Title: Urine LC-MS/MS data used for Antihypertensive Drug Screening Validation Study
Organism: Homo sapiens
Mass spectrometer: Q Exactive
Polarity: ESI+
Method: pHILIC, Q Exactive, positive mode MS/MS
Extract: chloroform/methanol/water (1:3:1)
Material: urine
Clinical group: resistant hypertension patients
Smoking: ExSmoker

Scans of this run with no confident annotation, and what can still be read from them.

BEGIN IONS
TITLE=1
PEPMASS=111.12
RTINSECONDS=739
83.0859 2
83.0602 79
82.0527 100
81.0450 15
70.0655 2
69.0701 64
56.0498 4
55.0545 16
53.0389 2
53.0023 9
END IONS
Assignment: No confident formula. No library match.

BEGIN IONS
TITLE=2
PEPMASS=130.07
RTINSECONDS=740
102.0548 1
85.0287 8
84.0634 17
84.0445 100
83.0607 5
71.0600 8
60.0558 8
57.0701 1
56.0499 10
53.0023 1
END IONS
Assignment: Small ions: 56.0499 C3H6N+. No confident formula. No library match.

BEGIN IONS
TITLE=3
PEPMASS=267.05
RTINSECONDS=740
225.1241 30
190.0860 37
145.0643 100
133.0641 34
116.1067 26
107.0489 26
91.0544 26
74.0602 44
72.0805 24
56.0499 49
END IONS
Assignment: Small ions: 107.0489 C7H7O+, 91.0544 C7H7+, 74.0602 C3H8NO+, 56.0499 C3H6N+. Commonly read as 91.0544 (benzyl or tropylium), though other structures fit. No confident formula. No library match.

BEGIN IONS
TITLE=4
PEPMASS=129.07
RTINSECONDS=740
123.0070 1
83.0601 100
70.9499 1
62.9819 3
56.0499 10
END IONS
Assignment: No confident formula. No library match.

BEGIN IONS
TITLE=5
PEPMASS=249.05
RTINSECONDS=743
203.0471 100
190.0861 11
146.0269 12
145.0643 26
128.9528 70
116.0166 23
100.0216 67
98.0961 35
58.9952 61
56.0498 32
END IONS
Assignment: Small ions: 145.0643 C10H9O+, 56.0498 C3H6N+. No confident formula. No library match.

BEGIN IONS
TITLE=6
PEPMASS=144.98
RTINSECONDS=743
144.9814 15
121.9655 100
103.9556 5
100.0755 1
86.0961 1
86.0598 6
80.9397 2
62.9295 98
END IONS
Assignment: Likely inorganic or metal-containing ion.

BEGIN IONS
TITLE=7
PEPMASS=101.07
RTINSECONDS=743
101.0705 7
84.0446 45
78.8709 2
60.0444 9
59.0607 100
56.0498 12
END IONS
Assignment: Small ions: 84.0446 C4H6NO+, 60.0444 C2H6NO+, 59.0607 C2H7N2+, 56.0498 C3H6N+. Commonly read as 84.0446 (glutamate or glutamine fragment), though other structures fit. No confident formula. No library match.

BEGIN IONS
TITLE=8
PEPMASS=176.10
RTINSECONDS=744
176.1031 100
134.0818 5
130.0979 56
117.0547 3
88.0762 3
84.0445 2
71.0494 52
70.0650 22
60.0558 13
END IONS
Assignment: No confident formula. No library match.
